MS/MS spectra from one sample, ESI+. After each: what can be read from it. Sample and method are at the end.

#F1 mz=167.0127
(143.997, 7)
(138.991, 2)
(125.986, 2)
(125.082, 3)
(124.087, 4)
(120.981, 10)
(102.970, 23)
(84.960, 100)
Reads as inorganic or metal-containing ion. (p = 0.80). RT = 23.9 min

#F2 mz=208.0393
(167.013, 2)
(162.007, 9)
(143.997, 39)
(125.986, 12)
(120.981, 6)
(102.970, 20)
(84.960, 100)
Reads as calcium adduct ion (CaC7H10N3O2+). (p = 0.80). RT = 23.9 min

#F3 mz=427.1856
(427.189, 100) = precursor
(399.192, 15) = C22H27N2O5+ (CO lost)
(397.177, 13) = C22H25N2O5+ (CH2O lost)
(395.158, 11)
(379.163, 13)
(367.166, 10) = C21H23N2O4+ (C2H4O2 lost)
(335.138, 14) = C20H19N2O3+ (C3H8O3 lost)
(307.142, 12) = C16H21NO5+•
(252.122, 36) = C13H18NO4+
(238.107, 20) = C12H16NO4+
(229.098, 19) = C13H13N2O2+
(220.097, 45) = C12H14NO3+
(210.113, 36) = C11H16NO3+
(192.102, 11) = C11H14NO2+
(190.087, 17) = C11H12NO2+
(188.070, 20) = C11H10NO2+
(178.086, 19) = C10H12NO2+
(174.091, 12) = C11H12NO+
(160.076, 20) = C10H10NO+
(137.079, 11)
(136.076, 77) = C8H10NO+
(108.081, 13) = C7H10N+
Likely formula C23H26N2O6 ([M+H]+, ion C23H27N2O6+). (p = 0.88). RT = 23.9 min

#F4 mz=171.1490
(171.149, 100) = precursor
(153.066, 2)
(111.055, 1)
(90.074, 2)
(89.071, 72) = C3H9N2O+ (C6H10 lost)
(88.953, 3)
(88.076, 3)
(83.086, 12) = C6H11+ (C3H8N2O lost)
(73.048, 2)
(72.045, 48) = C3H6NO+ (C6H13N lost)
(55.055, 4) = C4H7+
Likely formula C9H18N2O ([M+H]+, ion C9H19N2O+). (p = 0.90). RT = 23.9 min.
Structure candidates for C9H18N2O [M+H]+, most likely first: 3-Cyclohexyl-1,1-dimethylurea, CN(C)C(=O)NC1CCCCC1 (14%); other (86%)

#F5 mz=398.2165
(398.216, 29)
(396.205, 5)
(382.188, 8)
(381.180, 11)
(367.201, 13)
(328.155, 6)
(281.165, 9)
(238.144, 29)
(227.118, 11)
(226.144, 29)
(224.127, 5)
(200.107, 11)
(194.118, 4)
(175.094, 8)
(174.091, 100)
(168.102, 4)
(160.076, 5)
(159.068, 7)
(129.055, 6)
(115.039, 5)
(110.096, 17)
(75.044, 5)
Likely formula C23H28N2O4 ([M+H]+, ion C23H29N2O4+). The selected precursor is its M+1 isotope peak. (p = 0.72). RT = 24.0 min

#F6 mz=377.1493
(377.150, 100) = precursor
(375.129, 3)
(363.130, 8)
(362.125, 14) = C21H18N2O4+•
(361.117, 17) = C21H17N2O4+ (CH4 lost)
(349.119, 2) = C20H17N2O4+ (C2H4 lost)
(347.101, 6) = C20H15N2O4+ (C2H6 lost)
(346.157, 2)
(345.123, 2) = C21H17N2O3+ (CH4O lost)
(345.085, 3)
(335.101, 2) = C19H15N2O4+ (C3H6 lost)
(333.088, 2) = C19H13N2O4+ (C3H8 lost)
(318.097, 5)
(317.125, 1)
(317.092, 26) = C19H13N2O3+ (C3H8O lost)
(303.148, 1) = C20H19N2O+ (C2H2O3 lost)
(302.068, 3) = C18H10N2O3+•
(289.097, 4) = C18H13N2O2+ (C4H8O2 lost)
(283.760, 1)
(80.948, 2)
Tentative composition C22H21N2O4+. (p = 0.60). RT = 24.0 min

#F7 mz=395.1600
(395.158, 100) = precursor
(393.183, 23)
(382.186, 7)
(381.179, 35)
(380.172, 24)
(379.127, 20) = C21H19N2O5+ (CH4 lost)
(377.150, 6) = C22H21N2O4+ (H2O lost)
(363.132, 8) = C21H19N2O4+ (CH4O lost)
(361.118, 6) = C21H17N2O4+ (CH6O lost)
(335.139, 14) = C20H19N2O3+ (C2H4O2 lost)
(281.164, 32) = C18H21N2O+
(279.148, 15) = C18H19N2O+
(253.134, 6) = C16H17N2O+
(252.125, 7) = C16H16N2O+•
(251.119, 8) = C16H15N2O+
(237.103, 8) = C15H13N2O+
(236.128, 7) = C13H18NO3+
(227.117, 37) = C14H15N2O+
(224.127, 9) = C12H18NO3+
(212.093, 12) = C10H14NO4+
(200.107, 6) = C13H14NO+
(174.091, 36) = C11H12NO+
Likely formula C22H22N2O5 ([M+H]+, ion C22H23N2O5+). (p = 0.83). RT = 24.0 min

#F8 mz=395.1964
(395.197, 100) = precursor
(393.182, 7)
(382.188, 3) = C22H26N2O4+•
(381.180, 16) = C22H25N2O4+ (CH2 lost)
(380.173, 12) = C22H24N2O4+•
(379.166, 2) = C22H23N2O4+ (CH4 lost)
(379.128, 3)
(365.149, 2) = C21H21N2O4+ (C2H6 lost)
(361.119, 3)
(335.140, 3) = C20H19N2O3+ (C3H8O lost)
(281.164, 12) = C18H21N2O+
(279.149, 7) = C18H19N2O+
(251.117, 4) = C16H15N2O+
(237.103, 3) = C15H13N2O+
(236.129, 3) = C13H18NO3+
(227.118, 13) = C14H15N2O+
(224.129, 3) = C12H18NO3+
(212.094, 5) = C13H12N2O+•
(186.092, 2) = C12H12NO+
(174.091, 16) = C11H12NO+
(108.081, 2) = C7H10N+
(75.044, 3) = C3H7O2+
Likely formula C23H26N2O4 ([M+H]+, ion C23H27N2O4+). (p = 0.86). RT = 24.0 min

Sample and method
Organism: Mitragyna speciosa
Acquired on: Q Exactive Plus
This injection: method: positive mode, Q Exactive Plus; strain: red vein; material: leaf
Data set: Mitragyna speciosa alkaloid fraction from MeOH crude extract
